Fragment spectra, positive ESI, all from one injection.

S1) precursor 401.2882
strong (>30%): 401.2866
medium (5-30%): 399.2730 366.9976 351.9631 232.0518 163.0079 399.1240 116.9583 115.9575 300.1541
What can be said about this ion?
Composition C20H42NaO6+; not identified further. This ion alone may not settle the call. Retention 5.7 min.

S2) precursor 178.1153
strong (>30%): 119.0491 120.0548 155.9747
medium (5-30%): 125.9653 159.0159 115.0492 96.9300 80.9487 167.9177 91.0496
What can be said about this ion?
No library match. No formula scored well. Retention 4.7 min.

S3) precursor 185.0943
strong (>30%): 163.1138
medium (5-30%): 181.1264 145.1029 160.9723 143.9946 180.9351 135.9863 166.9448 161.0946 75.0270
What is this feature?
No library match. No formula scored well. Retention 4.0 min.

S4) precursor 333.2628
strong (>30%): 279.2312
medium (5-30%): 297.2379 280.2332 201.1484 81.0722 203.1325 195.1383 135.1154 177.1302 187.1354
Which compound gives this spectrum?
Likely formula C18H36O5 ([M+H]+, ion C18H37O5+). Class: Fatty Acyls. Retention 4.7 min.
Structure candidates for C18H36O5 [M+H]+, most likely first: Isophloionolic acid, O=C(O)CCCCCCCC(O)C(O)CCCCCCCCO: 7% | 9,10,13-trihydroxystearic acid, CCCCCC(O)CCC(O)C(O)CCCCCCCC(=O)O: 4% | something else: 89%
Peak assignments: 279.2312: C18H31O2+ (loss of 3 H2O) | 201.1484: C11H21O3+

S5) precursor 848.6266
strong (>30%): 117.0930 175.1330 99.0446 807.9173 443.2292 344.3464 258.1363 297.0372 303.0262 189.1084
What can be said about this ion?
Best ion formula, uncertain: C42H90NO15+. A better scan would help confirm this. Retention 6.0 min.

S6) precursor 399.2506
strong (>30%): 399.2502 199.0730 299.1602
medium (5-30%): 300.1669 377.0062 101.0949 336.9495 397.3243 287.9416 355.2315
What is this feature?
Tentatively Tri(butoxyethyl)phosphate, CCCCOCCOP(=O)(OCCOCCCC)OCCOCCCC (C18H39O7P, [M+H]+). Class: Organic phosphoric acids and derivatives. Retention 6.1 min.
Structure candidates for C18H39O7P [M+H]+, most likely first: Tri(butoxyethyl)phosphate, CCCCOCCOP(=O)(OCCOCCCC)OCCOCCCC: 69% | tris[1-(2-methylpropoxy)ethyl] phosphate, CC(C)COC(C)OP(=O)(OC(C)OCC(C)C)OC(C)OCC(C)C: 6% | something else: 25%
Peak assignments: 399.2502: precursor | 299.1602: C12H28O6P+ | 199.0730: C6H16O5P+ | 101.0949: C6H13O+

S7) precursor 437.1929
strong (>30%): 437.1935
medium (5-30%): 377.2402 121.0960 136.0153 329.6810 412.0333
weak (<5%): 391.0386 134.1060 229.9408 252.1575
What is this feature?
Best ion formula, uncertain: C24H30NaO6+. A better scan would help confirm this. Retention 5.2 min.

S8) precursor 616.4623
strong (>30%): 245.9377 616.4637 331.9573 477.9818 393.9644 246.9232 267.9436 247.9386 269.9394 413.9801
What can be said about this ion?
Best ion formula, uncertain: C30H66NO11+. A better scan would help confirm this. Much of the strong signal is not assigned to this ion. Retention 5.0 min.

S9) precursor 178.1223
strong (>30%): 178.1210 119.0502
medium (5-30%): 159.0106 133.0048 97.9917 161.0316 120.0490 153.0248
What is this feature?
Composition C11H16NO+; not identified further. A better scan would help confirm this. Retention 4.4 min.

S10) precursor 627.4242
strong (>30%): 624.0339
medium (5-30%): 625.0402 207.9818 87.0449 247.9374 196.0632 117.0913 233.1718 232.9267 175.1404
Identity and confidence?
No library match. No formula scored well. Fragments with one fitting formula: 117.0913 C6H13O2+, 87.0449 C4H7O2+. Retention 5.6 min.

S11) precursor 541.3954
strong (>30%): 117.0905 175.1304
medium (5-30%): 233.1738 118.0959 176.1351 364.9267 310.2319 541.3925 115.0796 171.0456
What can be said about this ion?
Likely PPG (9), CC(O)COC(C)COC(C)COC(C)COC(C)COC(C)COC(C)COC(C)COC(C)CO (C27H56O10, [M+H]+). Much of the strong signal is not assigned to this ion. Retention 4.7 min.

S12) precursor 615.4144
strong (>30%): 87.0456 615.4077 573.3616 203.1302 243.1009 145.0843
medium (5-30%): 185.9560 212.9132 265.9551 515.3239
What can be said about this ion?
Best ion formula, uncertain: C33H59O10+. A better scan would help confirm this. Retention 5.9 min.

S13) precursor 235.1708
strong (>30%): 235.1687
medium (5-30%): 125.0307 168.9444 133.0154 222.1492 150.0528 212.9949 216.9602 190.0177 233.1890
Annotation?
Best ion formula, uncertain: C15H23O2+. A better scan would help confirm this. Retention 5.9 min.

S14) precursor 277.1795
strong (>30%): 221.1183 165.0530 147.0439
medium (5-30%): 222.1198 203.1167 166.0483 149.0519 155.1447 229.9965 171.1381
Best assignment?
Composition C17H25O3+; not identified further. A better scan would help confirm this. Retention 5.6 min.

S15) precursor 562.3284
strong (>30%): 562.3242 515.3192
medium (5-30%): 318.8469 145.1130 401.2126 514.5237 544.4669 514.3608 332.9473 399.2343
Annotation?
Best ion formula, uncertain: C26H50NaO11+. The selected precursor is its M+1 isotope peak. Retention 5.6 min.

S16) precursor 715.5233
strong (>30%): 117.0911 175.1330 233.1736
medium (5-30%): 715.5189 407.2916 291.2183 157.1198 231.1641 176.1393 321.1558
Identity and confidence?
Likely PPG (12), CC(O)COC(C)COC(C)COC(C)COC(C)COC(C)COC(C)COC(C)COC(C)COC(C)COC(C)COC(C)CO (C36H74O13, [M+H]+). Class: Organooxygen compounds. Retention 5.6 min.
Structure candidates for C36H74O13 [M+H]+, most likely first: PPG (12), CC(O)COC(C)COC(C)COC(C)COC(C)COC(C)COC(C)COC(C)COC(C)COC(C)COC(C)COC(C)CO: 83% | something else: 17%
Peak assignments: 715.5189: precursor | 321.1558: C14H25O8+ | 233.1736: C12H25O4+ | 175.1330: C9H19O3+ | 117.0911: C6H13O2+

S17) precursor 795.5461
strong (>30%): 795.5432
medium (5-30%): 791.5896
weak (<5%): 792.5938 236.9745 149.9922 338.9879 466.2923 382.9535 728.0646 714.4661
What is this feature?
Best ion formula, uncertain: C39H80NaO14+. This ion alone may not settle the call. Retention 5.8 min.

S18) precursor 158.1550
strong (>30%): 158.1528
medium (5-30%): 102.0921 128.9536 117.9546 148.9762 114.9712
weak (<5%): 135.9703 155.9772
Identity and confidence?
Best ion formula, uncertain: C9H20NO+. A better scan would help confirm this. Retention 4.3 min.

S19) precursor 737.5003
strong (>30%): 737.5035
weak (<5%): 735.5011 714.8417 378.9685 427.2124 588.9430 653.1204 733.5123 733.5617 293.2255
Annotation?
Composition C36H74NaO13+; not identified further. This ion alone may not settle the call. Retention 5.6 min.

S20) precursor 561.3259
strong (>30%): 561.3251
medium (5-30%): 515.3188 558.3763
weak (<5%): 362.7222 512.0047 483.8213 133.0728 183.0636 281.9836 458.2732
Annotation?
Composition C26H50NaO11+; not identified further. A better scan would help confirm this. Retention 5.6 min.

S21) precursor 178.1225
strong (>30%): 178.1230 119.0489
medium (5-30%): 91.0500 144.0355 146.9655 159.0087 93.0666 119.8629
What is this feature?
Composition C11H16NO+; not identified further. A better scan would help confirm this. Retention 5.8 min.

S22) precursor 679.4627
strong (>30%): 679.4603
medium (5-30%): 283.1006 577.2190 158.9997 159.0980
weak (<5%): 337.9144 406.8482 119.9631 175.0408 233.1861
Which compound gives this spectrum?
Best ion formula, uncertain: C33H68NaO12+. This ion alone may not settle the call. Retention 5.2 min.

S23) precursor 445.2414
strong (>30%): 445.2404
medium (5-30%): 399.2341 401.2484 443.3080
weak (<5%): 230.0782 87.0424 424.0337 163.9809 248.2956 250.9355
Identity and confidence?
Composition C20H38NaO9+; not identified further. A better scan would help confirm this. Retention 5.0 min.

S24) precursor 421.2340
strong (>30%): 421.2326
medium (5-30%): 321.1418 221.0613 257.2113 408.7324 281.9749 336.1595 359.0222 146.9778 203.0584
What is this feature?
Best structure, with high confidence: Tri(butoxyethyl)phosphate, CCCCOCCOP(=O)(OCCOCCCC)OCCOCCCC (C18H39O7P, [M+Na]+). Retention 6.1 min.

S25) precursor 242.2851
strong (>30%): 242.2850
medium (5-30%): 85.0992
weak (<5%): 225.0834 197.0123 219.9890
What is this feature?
Best ion formula, uncertain: C16H36N+. Retention 5.2 min.

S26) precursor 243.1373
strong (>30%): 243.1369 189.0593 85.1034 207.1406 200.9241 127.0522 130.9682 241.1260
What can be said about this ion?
Best ion formula, uncertain: C14H20NaO2+. A better scan would help confirm this. Retention 5.7 min.

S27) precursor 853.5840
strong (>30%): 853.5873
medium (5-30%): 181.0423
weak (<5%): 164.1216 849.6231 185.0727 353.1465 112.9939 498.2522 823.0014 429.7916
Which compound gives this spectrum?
Best ion formula, uncertain: C42H86NaO15+. This ion alone may not settle the call. Retention 6.0 min.

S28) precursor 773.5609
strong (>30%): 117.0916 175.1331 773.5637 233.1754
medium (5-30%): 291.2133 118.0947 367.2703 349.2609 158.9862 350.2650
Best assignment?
Tentatively CC(O)COC(C)COC(C)COC(C)COC(C)COC(C)COC(C)COC(C)COC(C)COC(C)COC(C)COC(C)COC(C)CO (C39H80O14, [M+H]+). A better scan would help confirm this. Retention 5.8 min.
Structure candidates for C39H80O14 [M+H]+, most likely first: CC(O)COC(C)COC(C)COC(C)COC(C)COC(C)COC(C)COC(C)COC(C)COC(C)COC(C)COC(C)COC(C)CO: 66% | something else: 34%
Peak assignments: 773.5637: precursor | 367.2703: C18H39O7+ | 233.1754: C12H25O4+ | 175.1331: C9H19O3+ | 117.0916: C6H13O2+

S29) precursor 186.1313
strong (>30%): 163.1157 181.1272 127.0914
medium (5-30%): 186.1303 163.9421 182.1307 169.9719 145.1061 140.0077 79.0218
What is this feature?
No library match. No formula scored well. Retention 3.9 min.

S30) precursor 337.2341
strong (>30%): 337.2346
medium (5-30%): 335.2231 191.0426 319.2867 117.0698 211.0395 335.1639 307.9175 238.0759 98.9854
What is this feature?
Composition C18H34NaO4+; not identified further. This ion alone may not settle the call. Retention 5.4 min.

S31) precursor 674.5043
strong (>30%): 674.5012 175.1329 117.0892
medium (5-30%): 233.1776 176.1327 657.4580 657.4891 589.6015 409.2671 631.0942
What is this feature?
Composition C33H72NO12+; not identified further. A better scan would help confirm this. Retention 5.3 min.

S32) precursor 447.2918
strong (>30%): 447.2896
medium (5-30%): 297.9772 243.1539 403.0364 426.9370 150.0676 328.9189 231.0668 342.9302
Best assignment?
Composition C21H44NaO8+; not identified further. This ion alone may not settle the call. Retention 4.0 min.

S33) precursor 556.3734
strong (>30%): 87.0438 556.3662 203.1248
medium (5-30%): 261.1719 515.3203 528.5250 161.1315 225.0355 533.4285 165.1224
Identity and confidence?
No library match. No formula scored well. Fragments with one fitting formula: 165.1224 C6H17N2O3+, 161.1315 C12H17+, 87.0438 C4H7O2+. Retention 5.7 min.

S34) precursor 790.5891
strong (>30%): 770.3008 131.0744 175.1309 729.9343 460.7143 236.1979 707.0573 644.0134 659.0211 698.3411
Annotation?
Best ion formula, uncertain: C39H84NO14+. A better scan would help confirm this. Much of the strong signal is not assigned to this ion. Retention 5.8 min.

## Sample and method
Acquired on: maXis
Study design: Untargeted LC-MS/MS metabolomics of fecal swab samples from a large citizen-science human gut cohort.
Sample metadata: run type: blank
Study: AmericanGut3K dataset
